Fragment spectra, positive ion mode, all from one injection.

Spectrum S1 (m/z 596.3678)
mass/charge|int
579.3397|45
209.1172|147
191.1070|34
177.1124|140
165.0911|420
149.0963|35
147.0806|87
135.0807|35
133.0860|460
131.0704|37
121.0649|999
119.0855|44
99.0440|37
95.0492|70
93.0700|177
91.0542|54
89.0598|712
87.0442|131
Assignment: [M+NH4]+ of C28H50O12, probably OCCOCCOCCOCCOCCOCCOCCOCCOCCOCCOCCOc1ccccc1. Class: Phenol ethers. (p = 0.77). RT = 281 s.
Peak formulas, by exact mass: 87.0442 C4H7O2+; 89.0598 C4H9O2+ (piece *CCOCCO); 91.0542 C7H7+; 93.0700 C7H9+; 95.0492 C6H7O+ (piece *Oc1ccccc1); 119.0855 C9H11+; 121.0649 C8H9O+ (piece *CCOc1ccccc1); 133.0860 C6H13O3+ (piece *CCOCCOCCO); 147.0806 C10H11O+; 165.0911 C10H13O2+ (piece *CCOCCOc1ccccc1); 177.1124 C8H17O4+ (piece *CCOCCOCCOCCO); 209.1172 C12H17O3+ (piece *CCOCCOCCOc1ccccc1); 579.3397 C28H51O12+
Possible structures for C28H50O12 [M+NH4]+ (probability): OCCOCCOCCOCCOCCOCCOCCOCCOCCOCCOCCOc1ccccc1: 0.77; other: 0.23

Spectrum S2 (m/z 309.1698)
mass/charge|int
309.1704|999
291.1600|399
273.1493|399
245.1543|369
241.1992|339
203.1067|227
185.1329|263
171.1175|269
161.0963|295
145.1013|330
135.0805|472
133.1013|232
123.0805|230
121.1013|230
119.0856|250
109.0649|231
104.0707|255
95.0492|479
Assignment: C17H25O5+; most likely C17H24O5 as [M+H]+. No structure assigned. (p = 0.87). RT = 265 s.
Peak formulas, by exact mass: 95.0492 C6H7O+; 109.0649 C7H9O+; 119.0856 C9H11+; 121.1013 C9H13+; 123.0805 C8H11O+; 133.1013 C10H13+; 135.0805 C9H11O+; 145.1013 C11H13+; 161.0963 C11H13O+; 171.1175 C13H15+; 185.1329 C14H17+; 203.1067 C13H15O2+; 245.1543 C16H21O2+; 273.1493 C17H21O3+; 291.1600 C17H23O4+; 309.1704 C17H25O5+ precursor

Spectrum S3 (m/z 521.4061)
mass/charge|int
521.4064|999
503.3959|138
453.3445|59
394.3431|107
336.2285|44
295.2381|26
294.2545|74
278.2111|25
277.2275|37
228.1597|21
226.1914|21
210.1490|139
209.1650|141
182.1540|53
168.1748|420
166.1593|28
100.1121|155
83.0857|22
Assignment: C29H53N4O4+; most likely C29H52N4O4 as [M+H]+. No structure assigned. (p = 0.87). RT = 275 s.
Peak formulas, by exact mass: 83.0857 C6H11+; 100.1121 C6H14N+; 166.1593 C11H20N+; 168.1748 C11H22N+; 182.1540 C11H20NO+; 209.1650 C12H21N2O+; 210.1490 C12H20NO2+; 226.1914 C12H24N3O+; 228.1597 C12H22NO3+; 277.2275 C17H29N2O+; 278.2111 C17H28NO2+; 294.2545 C17H32N3O+; 295.2381 C17H31N2O2+; 336.2285 C18H30N3O3+; 394.3431 C23H44N3O2+; 453.3445 C24H45N4O4+; 503.3959 C29H51N4O3+; 521.4064 C29H53N4O4+ precursor

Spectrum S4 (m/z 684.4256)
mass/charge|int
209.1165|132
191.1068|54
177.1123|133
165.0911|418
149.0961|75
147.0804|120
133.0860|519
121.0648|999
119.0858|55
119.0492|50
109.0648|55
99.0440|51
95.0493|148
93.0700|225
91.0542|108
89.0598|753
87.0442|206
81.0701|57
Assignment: Ranked ion formulas (unconfirmed): C36H63NO9P+ 0.20. By mass alone: 149.0961 C10H13O+, 133.0860 C6H13O3+, 121.0648 C8H9O+, 119.0858 C9H11+, 109.0648 C7H9O+, 99.0440 C5H7O2+, 95.0493 C6H7O+, 93.0700 C7H9+, 91.0542 C7H7+, 89.0598 C4H9O2+, 87.0442 C4H7O2+, 81.0701 C6H9+. RT = 284 s

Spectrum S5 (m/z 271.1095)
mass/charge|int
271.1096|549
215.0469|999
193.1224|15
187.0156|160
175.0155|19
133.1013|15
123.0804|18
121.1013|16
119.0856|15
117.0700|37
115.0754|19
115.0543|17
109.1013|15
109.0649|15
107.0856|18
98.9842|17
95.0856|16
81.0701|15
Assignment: C13H20O4P+; most likely C13H19O4P as [M+H]+. No structure assigned. (p = 0.87). RT = 283 s.
Peak formulas, by exact mass: 187.0156 C7H8O4P+; 215.0469 C9H12O4P+; 271.1096 C13H20O4P+ precursor

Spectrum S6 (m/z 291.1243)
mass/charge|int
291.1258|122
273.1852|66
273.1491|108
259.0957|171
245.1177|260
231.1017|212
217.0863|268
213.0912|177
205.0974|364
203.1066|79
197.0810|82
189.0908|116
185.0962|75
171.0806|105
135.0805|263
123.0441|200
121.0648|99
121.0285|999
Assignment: C16H19O5+; most likely C16H18O5 as [M+H]+. No structure assigned. (p = 0.85). RT = 279 s.
Peak formulas, by exact mass: 121.0285 C7H5O2+; 121.0648 C8H9O+; 123.0441 C7H7O2+; 135.0805 C9H11O+; 171.0806 C12H11O+; 185.0962 C13H13O+; 189.0908 C12H13O2+; 197.0810 C10H13O4+; 203.1066 C13H15O2+; 213.0912 C14H13O2+; 217.0863 C13H13O3+; 231.1017 C14H15O3+; 245.1177 C15H17O3+; 259.0957 C15H15O4+; 291.1258 C16H19O5+ precursor

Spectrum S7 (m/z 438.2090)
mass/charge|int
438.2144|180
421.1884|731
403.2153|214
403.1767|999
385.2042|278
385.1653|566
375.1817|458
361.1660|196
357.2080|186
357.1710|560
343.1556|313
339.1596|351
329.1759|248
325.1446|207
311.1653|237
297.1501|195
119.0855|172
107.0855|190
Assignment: By mass alone: 119.0855 C9H11+, 107.0855 C8H11+. RT = 264 s

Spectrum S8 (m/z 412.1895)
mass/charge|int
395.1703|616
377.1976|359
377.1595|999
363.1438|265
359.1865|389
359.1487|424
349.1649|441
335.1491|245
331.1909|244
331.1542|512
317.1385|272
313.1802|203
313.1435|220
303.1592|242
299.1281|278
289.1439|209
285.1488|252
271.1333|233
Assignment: Unassigned. RT = 267 s

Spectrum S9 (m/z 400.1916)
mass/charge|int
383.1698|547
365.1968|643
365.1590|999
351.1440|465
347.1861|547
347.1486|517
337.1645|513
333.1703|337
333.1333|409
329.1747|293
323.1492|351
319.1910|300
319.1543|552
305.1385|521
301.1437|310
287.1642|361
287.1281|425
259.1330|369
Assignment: Reads as metal adduct ion. (p = 0.59). RT = 277 s

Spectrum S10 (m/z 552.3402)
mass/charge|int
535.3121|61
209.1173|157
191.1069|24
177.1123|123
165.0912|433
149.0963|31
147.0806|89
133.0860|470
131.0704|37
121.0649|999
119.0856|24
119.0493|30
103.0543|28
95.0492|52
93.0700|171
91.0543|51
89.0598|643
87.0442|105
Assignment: [M+NH4]+ of C26H46O11, probably OCCOCCOCCOCCOCCOCCOCCOCCOCCOCCOc1ccccc1. Class: Phenol ethers. (p = 0.74). RT = 278 s.
Peak formulas, by exact mass: 87.0442 C4H7O2+; 89.0598 C4H9O2+ (piece *CCOCCO); 91.0543 C7H7+; 93.0700 C7H9+; 95.0492 C6H7O+ (piece *Oc1ccccc1); 121.0649 C8H9O+ (piece *CCOc1ccccc1); 133.0860 C6H13O3+ (piece *CCOCCOCCO); 147.0806 C10H11O+; 165.0912 C10H13O2+ (piece *CCOCCOc1ccccc1); 177.1123 C8H17O4+ (piece *CCOCCOCCOCCO); 209.1173 C12H17O3+ (piece *CCOCCOCCOc1ccccc1); 535.3121 C26H47O11+
Possible structures for C26H46O11 [M+NH4]+ (probability): OCCOCCOCCOCCOCCOCCOCCOCCOCCOCCOc1ccccc1: 0.74; other: 0.26

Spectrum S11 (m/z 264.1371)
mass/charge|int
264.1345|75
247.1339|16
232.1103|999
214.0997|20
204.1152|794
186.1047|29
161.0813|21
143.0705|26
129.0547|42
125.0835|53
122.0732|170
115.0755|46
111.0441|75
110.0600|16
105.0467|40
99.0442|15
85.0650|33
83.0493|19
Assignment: Ion formula probably C12H23ClNO3+. (p = 0.60). RT = 286 s.
Peak formulas, by exact mass: 105.0467 C5H10Cl+; 111.0441 C6H7O2+; 115.0755 C6H11O2+; 122.0732 C5H13ClN+; 129.0547 C6H9O3+; 204.1152 C10H19ClNO+; 232.1103 C11H19ClNO2+; 264.1345 C12H23ClNO3+ precursor

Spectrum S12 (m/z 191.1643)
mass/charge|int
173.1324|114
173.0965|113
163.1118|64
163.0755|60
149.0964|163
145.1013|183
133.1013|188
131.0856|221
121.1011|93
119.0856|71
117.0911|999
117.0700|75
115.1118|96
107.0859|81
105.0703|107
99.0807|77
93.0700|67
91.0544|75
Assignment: C10H23O3+; most likely C10H22O3 as [M+H]+. No structure assigned. RT = 282 s

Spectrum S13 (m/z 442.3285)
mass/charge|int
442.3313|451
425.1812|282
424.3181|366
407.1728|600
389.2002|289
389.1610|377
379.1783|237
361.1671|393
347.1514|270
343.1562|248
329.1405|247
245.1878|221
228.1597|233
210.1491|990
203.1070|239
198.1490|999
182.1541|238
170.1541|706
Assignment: C23H44N3O5+; most likely C23H43N3O5 as [M+H]+. No structure assigned. (p = 0.88). RT = 256 s.
Peak formulas, by exact mass: 170.1541 C10H20NO+; 182.1541 C11H20NO+; 198.1490 C11H20NO2+; 203.1070 C13H15O2+; 210.1491 C12H20NO2+; 228.1597 C12H22NO3+; 424.3181 C23H42N3O4+; 442.3313 C23H44N3O5+ precursor

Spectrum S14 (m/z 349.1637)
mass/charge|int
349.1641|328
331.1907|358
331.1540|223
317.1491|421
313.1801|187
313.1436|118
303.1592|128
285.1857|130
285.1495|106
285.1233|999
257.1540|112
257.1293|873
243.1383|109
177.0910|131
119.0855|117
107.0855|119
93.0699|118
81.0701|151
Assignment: C19H25O6+; most likely C19H24O6 as [M+H]+. No structure assigned. Some main peaks are unassigned, so the spectrum may be mixed. RT = 280 s

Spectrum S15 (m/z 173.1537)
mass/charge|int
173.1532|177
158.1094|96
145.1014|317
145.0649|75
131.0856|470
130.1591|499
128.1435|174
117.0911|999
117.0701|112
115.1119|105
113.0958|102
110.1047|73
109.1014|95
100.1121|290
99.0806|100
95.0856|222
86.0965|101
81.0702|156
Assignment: Neutral losses: C4H8 to 117.0911. By mass alone: 128.1435 C8H18N+, 117.0911 C6H13O2+, 115.1119 C7H15O+, 100.1121 C6H14N+, 99.0806 C6H11O+. RT = 288 s

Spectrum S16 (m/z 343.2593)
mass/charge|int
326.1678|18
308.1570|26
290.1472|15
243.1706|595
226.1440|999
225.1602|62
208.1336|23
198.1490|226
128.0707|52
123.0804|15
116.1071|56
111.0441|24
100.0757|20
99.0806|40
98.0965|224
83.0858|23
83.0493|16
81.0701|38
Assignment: Ion formula probably C18H35N2O4+. (p = 0.85). RT = 258 s.
Peak formulas, by exact mass: 98.0965 C6H12N+; 116.1071 C6H14NO+; 128.0707 C6H10NO2+; 198.1490 C11H20NO2+; 225.1602 C12H21N2O2+; 226.1440 C12H20NO3+; 243.1706 C12H23N2O3+

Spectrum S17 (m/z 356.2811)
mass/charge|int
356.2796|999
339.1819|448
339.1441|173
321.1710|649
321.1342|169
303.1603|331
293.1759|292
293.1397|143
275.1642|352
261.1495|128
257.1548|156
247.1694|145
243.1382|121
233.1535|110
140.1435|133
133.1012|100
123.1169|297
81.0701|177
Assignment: By mass alone: 140.1435 C9H18N+, 133.1012 C10H13+, 123.1169 C9H15+, 81.0701 C6H9+. RT = 283 s

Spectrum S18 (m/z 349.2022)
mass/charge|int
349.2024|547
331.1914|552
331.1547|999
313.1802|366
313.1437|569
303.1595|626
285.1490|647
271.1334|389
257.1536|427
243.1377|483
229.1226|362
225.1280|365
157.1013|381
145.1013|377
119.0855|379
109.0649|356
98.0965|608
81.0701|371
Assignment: C20H29O5+; most likely C20H28O5 as [M+H]+. No structure assigned. (p = 0.87). RT = 261 s.
Peak formulas, by exact mass: 81.0701 C6H9+; 109.0649 C7H9O+; 119.0855 C9H11+; 145.1013 C11H13+; 157.1013 C12H13+; 229.1226 C15H17O2+; 243.1377 C16H19O2+; 257.1536 C17H21O2+; 271.1334 C17H19O3+; 285.1490 C18H21O3+; 303.1595 C18H23O4+; 313.1802 C20H25O3+; 331.1914 C20H27O4+; 349.2024 C20H29O5+ precursor

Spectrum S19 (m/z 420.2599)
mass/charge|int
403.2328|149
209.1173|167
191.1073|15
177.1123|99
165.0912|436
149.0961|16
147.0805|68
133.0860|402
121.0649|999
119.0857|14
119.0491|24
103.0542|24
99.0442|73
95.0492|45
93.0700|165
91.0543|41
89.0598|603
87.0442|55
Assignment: [M+NH4]+ of C20H34O8, probably OCCOCCOCCOCCOCCOCCOCCOc1ccccc1. Class: Phenol ethers. (p = 0.78). RT = 271 s.
Peak formulas, by exact mass: 87.0442 C4H7O2+; 89.0598 C4H9O2+ (piece *CCOCCO); 91.0543 C7H7+; 93.0700 C7H9+; 95.0492 C6H7O+ (piece *Oc1ccccc1); 99.0442 C5H7O2+; 121.0649 C8H9O+ (piece *CCOc1ccccc1); 133.0860 C6H13O3+ (piece *CCOCCOCCO); 147.0805 C10H11O+; 165.0912 C10H13O2+ (piece *CCOCCOc1ccccc1); 177.1123 C8H17O4+ (piece *CCOCCOCCOCCO); 209.1173 C12H17O3+ (piece *CCOCCOCCOc1ccccc1); 403.2328 C20H35O8+
Possible structures for C20H34O8 [M+NH4]+ (probability): OCCOCCOCCOCCOCCOCCOCCOc1ccccc1: 0.78; other: 0.22

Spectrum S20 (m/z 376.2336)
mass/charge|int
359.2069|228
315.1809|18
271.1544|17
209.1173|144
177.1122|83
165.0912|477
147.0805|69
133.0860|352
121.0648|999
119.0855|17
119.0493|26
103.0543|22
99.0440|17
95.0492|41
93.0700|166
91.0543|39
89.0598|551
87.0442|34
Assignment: [M+NH4]+ of C18H30O7, probably OCCOCCOCCOCCOCCOCCOc1ccccc1. Class: Phenol ethers. (p = 0.78). RT = 268 s.
Peak formulas, by exact mass: 89.0598 C4H9O2+ (piece *CCOCCO); 93.0700 C7H9+; 95.0492 C6H7O+ (piece *Oc1ccccc1); 121.0648 C8H9O+ (piece *CCOc1ccccc1); 133.0860 C6H13O3+ (piece *CCOCCOCCO); 147.0805 C10H11O+; 165.0912 C10H13O2+ (piece *CCOCCOc1ccccc1); 177.1122 C8H17O4+ (piece *CCOCCOCCOCCO); 359.2069 C18H31O7+
Possible structures for C18H30O7 [M+NH4]+ (probability): OCCOCCOCCOCCOCCOCCOc1ccccc1: 0.78; other: 0.22

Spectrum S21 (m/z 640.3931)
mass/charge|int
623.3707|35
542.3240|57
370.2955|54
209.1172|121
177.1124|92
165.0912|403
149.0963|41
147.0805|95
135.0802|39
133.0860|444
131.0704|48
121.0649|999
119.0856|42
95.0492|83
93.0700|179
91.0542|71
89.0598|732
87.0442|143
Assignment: [M+NH4]+ of C30H54O13, probably OCCOCCOCCOCCOCCOCCOCCOCCOCCOCCOCCOCCOc1ccccc1. Class: Phenol ethers. (p = 0.75). RT = 282 s.
Peak formulas, by exact mass: 87.0442 C4H7O2+; 89.0598 C4H9O2+ (piece *CCOCCO); 91.0542 C7H7+; 93.0700 C7H9+; 95.0492 C6H7O+ (piece *Oc1ccccc1); 119.0856 C9H11+; 121.0649 C8H9O+ (piece *CCOc1ccccc1); 131.0704 C6H11O3+; 133.0860 C6H13O3+ (piece *CCOCCOCCO); 147.0805 C10H11O+; 149.0963 C10H13O+; 165.0912 C10H13O2+ (piece *CCOCCOc1ccccc1); 177.1124 C8H17O4+ (piece *CCOCCOCCOCCO); 209.1172 C12H17O3+ (piece *CCOCCOCCOc1ccccc1); 370.2955 C21H40NO4+
Possible structures for C30H54O13 [M+NH4]+ (probability): OCCOCCOCCOCCOCCOCCOCCOCCOCCOCCOCCOCCOc1ccccc1: 0.75; other: 0.25

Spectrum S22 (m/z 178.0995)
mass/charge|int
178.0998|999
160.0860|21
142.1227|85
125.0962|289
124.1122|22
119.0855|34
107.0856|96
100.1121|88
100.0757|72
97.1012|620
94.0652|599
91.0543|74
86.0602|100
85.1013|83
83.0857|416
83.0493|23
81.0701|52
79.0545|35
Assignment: [M+H]+ of C8H16ClNO; best candidate, uncertain: 8-chlorooctanamide, NC(=O)CCCCCCCCl. (p = 0.61). RT = 273 s.
Peak formulas, by exact mass: 79.0545 C6H7+; 81.0701 C6H9+; 83.0857 C6H11+; 85.1013 C6H13+; 86.0602 C4H8NO+; 97.1012 C7H13+; 100.0757 C5H10NO+; 100.1121 C6H14N+; 142.1227 C8H16NO+; 178.0998 C8H17ClNO+ precursor
Possible structures for C8H16ClNO [M+H]+ (probability): 8-chlorooctanamide, NC(=O)CCCCCCCCl: 0.61; other: 0.39

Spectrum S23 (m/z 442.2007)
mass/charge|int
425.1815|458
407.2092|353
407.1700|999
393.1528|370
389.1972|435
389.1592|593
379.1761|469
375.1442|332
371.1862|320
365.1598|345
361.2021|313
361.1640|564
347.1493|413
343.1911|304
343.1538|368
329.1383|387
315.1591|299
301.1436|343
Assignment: No confident match or formula. RT = 262 s

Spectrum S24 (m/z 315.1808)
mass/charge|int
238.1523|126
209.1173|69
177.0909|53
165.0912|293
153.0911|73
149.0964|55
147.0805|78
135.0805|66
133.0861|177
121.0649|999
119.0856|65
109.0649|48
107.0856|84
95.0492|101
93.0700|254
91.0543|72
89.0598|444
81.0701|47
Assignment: [M+H]+ of C16H26O6; a weak lead is 2-[2-[2-[2-(2-phenoxyethoxy)ethoxy]ethoxy]ethoxy]ethanol, OCCOCCOCCOCCOCCOc1ccccc1 or something close to it. (p = 0.51). RT = 265 s.
Peak formulas, by exact mass: 81.0701 C6H9+; 89.0598 C4H9O2+; 91.0543 C7H7+; 93.0700 C7H9+; 95.0492 C6H7O+; 107.0856 C8H11+; 109.0649 C7H9O+; 119.0856 C9H11+; 121.0649 C8H9O+; 133.0861 C6H13O3+; 135.0805 C9H11O+; 147.0805 C10H11O+; 149.0964 C10H13O+; 153.0911 C9H13O2+; 165.0912 C10H13O2+; 209.1173 C12H17O3+
Possible structures for C16H26O6 [M+H]+ (probability): 2-[2-[2-[2-(2-phenoxyethoxy)ethoxy]ethoxy]ethoxy]ethanol, OCCOCCOCCOCCOCCOc1ccccc1: 0.37; 2,5,8,11,14,17-hexaoxabicyclo[16.4.0]docosa-19,21-diene, C1=CC2OCCOCCOCCOCCOCCOC2C=C1: 0.03; other: 0.60

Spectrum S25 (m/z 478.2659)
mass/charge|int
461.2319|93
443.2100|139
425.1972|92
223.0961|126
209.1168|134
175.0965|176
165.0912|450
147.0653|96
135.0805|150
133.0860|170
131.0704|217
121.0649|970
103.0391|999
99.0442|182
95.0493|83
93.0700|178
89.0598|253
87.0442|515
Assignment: [M+NH4]+ of C22H36O10; best candidate, uncertain: O=C(O)COCCOCCOCCOCCOCCOCCOCCOc1ccccc1. (p = 0.53). RT = 280 s.
Peak formulas, by exact mass: 87.0442 C4H7O2+; 89.0598 C4H9O2+; 93.0700 C7H9+; 95.0493 C6H7O+; 99.0442 C5H7O2+; 103.0391 C4H7O3+; 121.0649 C8H9O+; 131.0704 C6H11O3+; 133.0860 C6H13O3+; 135.0805 C9H11O+; 147.0653 C6H11O4+; 165.0912 C10H13O2+; 175.0965 C8H15O4+; 209.1168 C12H17O3+; 223.0961 C12H15O4+
Possible structures for C22H36O10 [M+NH4]+ (probability): O=C(O)COCCOCCOCCOCCOCCOCCOCCOc1ccccc1: 0.53; other: 0.47

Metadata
Source given for the study: environmental samples
Acquired on: Q Exactive
Study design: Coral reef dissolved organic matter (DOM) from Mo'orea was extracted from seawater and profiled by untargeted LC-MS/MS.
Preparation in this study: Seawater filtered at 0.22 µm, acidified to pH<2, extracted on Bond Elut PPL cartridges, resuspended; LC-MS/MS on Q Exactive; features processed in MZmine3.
Material: seawater DOM (PPL extract)
Setting: coral reef, Mo'orea
Method: Q Exactive LC-MS/MS, PPL extract
Dataset: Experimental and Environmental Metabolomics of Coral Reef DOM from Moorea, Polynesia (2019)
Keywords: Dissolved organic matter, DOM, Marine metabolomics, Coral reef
